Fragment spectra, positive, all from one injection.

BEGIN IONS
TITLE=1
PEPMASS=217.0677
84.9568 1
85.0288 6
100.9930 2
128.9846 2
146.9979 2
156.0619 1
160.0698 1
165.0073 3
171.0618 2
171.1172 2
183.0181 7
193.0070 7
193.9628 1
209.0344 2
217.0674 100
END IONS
Precursor loses CH2O2 to 171.0618. Eluted at 21 s.

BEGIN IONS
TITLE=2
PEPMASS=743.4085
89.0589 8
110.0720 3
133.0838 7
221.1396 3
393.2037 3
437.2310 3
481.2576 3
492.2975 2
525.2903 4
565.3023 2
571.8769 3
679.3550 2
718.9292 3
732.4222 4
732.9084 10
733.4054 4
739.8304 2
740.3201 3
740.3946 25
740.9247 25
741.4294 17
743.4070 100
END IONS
Small ions: 89.0589 C4H9O2+. Possible markers: 89.0589 (polyethylene glycol unit). Eluted at 145 s.

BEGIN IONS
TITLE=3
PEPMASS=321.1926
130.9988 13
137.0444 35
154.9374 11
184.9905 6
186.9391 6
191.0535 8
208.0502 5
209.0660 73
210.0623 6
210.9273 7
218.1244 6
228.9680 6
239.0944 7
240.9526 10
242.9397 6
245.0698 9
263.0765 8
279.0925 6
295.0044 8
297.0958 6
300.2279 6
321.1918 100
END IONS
[M+H]+ of C16H24N4O3; best candidate, uncertain: denbufylline, CCCCn1c(=O)c2c(ncn2CC(C)=O)n(CCCC)c1=O. Eluted at 182 s.
Candidates for C16H24N4O3 [M+H]+, with the chance of each: denbufylline, CCCCn1c(=O)c2c(ncn2CC(C)=O)n(CCCC)c1=O (0.58); other (0.42)

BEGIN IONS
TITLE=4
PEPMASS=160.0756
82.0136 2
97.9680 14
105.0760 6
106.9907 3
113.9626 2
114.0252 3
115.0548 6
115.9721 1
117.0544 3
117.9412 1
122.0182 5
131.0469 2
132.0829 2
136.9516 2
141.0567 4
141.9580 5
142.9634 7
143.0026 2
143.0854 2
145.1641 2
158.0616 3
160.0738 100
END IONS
Precursor loses CH3NO to 115.0548. Small ions: 115.0548 C9H7+. Eluted at 54 s.

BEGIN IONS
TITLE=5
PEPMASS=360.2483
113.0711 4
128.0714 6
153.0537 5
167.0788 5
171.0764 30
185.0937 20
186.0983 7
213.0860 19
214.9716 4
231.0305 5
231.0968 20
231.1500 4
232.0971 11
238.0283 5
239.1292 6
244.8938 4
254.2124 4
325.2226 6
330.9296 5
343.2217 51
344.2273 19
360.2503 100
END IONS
Precursor loses NH3 to 343.2217. C17H34N3O5+; most likely C17H33N3O5 as [M+H]+. No structure assigned. Likely class: Carboxylic acids and derivatives. Eluted at 155 s.

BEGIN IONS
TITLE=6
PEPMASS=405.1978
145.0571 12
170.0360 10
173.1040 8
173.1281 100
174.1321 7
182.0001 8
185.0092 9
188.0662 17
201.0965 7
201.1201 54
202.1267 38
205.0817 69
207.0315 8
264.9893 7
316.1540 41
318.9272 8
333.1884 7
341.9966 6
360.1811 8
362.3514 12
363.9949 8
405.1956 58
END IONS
Tentative composition C16H29N4O8+. Eluted at 106 s.

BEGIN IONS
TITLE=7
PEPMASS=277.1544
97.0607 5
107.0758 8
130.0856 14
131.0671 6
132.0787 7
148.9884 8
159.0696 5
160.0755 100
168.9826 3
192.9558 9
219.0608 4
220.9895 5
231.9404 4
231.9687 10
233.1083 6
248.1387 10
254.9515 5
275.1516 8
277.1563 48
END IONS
Tentative composition C15H21N2O3+. Eluted at 117 s.

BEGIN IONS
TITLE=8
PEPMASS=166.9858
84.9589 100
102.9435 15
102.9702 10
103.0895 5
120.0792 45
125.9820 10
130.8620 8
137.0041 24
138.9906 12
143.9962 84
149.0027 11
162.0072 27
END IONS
Likely inorganic or metal-containing ion. Eluted at 85 s.

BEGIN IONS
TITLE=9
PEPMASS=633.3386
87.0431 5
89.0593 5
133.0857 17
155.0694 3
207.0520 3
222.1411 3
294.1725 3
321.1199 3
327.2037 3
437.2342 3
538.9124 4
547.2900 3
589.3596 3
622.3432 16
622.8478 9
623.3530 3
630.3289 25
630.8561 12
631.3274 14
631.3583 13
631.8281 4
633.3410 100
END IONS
Small ions: 89.0593 C4H9O2+, 87.0431 C4H7O2+. Possible markers: 89.0593 (polyethylene glycol unit). Eluted at 141 s.

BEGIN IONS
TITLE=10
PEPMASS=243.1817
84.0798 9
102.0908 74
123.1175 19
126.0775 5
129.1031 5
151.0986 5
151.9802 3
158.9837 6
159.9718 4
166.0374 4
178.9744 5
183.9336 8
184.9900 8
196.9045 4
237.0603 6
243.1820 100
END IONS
Small ions: 129.1031 C6H13N2O+, 84.0798 C5H10N+. Tentative formulas, best first: C11H23N4O2+, score 0.25. Eluted at 111 s.

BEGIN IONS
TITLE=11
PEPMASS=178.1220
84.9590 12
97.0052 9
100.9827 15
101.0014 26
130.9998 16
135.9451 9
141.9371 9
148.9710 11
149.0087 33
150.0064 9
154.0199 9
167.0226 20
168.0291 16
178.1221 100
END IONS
Tentative composition C11H16NO+. This scan alone may not settle the call. Eluted at 89 s.

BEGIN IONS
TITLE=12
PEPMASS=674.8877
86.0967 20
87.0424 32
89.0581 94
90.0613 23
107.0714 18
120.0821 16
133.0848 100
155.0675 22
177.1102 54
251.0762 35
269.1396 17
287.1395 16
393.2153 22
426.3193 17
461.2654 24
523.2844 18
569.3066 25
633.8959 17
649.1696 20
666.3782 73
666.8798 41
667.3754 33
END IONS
Small ions: 120.0821 C8H10N+, 86.0967 C5H12N+. Possible markers: 120.0821 (phenylalanine immonium), 86.0967 (leucine or isoleucine immonium). Eluted at 144 s.

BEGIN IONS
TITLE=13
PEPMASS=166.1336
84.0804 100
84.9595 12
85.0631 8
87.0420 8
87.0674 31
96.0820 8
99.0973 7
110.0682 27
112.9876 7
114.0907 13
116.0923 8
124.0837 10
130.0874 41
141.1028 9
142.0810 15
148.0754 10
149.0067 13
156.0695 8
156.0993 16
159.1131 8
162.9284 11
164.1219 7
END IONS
Tentative composition C9H16N3+. Some main peaks are unassigned, so the spectrum may be mixed. Eluted at 148 s.

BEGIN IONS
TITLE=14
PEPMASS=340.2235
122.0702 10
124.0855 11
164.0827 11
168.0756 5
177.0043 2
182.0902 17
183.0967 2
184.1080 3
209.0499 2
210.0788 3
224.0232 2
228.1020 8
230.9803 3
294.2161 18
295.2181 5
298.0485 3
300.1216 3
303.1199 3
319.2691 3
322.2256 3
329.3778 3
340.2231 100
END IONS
Precursor loses CH2O2 to 294.2161. Composition C17H30N3O4+; not identified further. This scan alone may not settle the call. Eluted at 147 s.

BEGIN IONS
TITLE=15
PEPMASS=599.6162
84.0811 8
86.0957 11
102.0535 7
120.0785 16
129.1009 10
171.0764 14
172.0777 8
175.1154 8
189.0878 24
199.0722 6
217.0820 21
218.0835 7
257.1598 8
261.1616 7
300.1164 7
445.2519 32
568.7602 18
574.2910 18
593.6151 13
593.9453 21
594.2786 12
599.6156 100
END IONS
Small ions: 86.0957 C5H12N+, 84.0811 C5H10N+. Possible markers: 86.0957 (leucine or isoleucine immonium), 84.0811 (lysine or pipecolate immonium). Eluted at 119 s.

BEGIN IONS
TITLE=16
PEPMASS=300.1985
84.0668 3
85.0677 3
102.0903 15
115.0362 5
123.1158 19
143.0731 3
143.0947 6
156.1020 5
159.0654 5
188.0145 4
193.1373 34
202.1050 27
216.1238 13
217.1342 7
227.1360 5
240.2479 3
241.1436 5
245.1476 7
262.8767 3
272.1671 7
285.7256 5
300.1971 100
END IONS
Precursor loses C2H4 to 272.1671. Eluted at 123 s.

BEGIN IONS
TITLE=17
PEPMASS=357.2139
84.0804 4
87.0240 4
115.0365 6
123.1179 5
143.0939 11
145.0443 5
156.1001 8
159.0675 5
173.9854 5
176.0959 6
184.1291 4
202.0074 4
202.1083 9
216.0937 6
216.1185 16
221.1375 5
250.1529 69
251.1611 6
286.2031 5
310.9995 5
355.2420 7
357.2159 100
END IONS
Small ions: 123.1179 C9H15+, 84.0804 C5H10N+. Eluted at 135 s.

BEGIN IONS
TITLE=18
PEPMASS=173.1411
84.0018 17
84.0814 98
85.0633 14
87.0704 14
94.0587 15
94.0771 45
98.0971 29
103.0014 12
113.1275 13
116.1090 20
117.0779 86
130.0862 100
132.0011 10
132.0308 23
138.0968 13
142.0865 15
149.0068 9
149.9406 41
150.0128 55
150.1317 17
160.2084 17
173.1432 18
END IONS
Precursor loses C4H8 to 117.0779. Small ions: 98.0971 C6H12N+, 84.0814 C5H10N+. Possible markers: 84.0814 (lysine or pipecolate immonium). Eluted at 148 s.

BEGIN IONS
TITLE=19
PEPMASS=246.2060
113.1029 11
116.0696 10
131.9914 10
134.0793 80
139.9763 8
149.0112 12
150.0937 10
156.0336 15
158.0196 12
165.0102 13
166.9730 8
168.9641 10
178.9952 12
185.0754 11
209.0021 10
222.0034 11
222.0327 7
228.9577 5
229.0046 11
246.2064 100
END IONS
Tentative composition C13H28NO3+. This scan alone may not settle the call. Some main peaks are unassigned, so the spectrum may be mixed. Eluted at 159 s.

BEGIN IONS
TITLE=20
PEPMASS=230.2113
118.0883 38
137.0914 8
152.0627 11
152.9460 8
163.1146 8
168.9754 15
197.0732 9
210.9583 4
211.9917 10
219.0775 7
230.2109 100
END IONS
Tentative composition C13H28NO2+. This scan alone may not settle the call. Eluted at 163 s.

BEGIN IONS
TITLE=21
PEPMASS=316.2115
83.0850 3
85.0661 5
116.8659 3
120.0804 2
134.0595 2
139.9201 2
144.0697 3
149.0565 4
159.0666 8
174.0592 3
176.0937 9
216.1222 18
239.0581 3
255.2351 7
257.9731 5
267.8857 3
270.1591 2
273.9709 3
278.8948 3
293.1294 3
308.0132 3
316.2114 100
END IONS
C16H30NO5+; most likely C16H29NO5 as [M+H]+. No structure assigned. Eluted at 115 s.

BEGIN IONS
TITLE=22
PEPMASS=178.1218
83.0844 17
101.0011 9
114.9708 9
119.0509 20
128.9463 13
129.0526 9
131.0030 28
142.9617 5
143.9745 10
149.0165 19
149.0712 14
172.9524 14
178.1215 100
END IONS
Tentative composition C11H16NO+. This scan alone may not settle the call. Eluted at 178 s.

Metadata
Sample origin: Mus musculus
Mass spectrometer: Bruker impact HD (Q-TOF)
Preparation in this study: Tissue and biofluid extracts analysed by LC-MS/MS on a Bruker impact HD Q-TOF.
Run details: time: embryonic day 17.5
Project: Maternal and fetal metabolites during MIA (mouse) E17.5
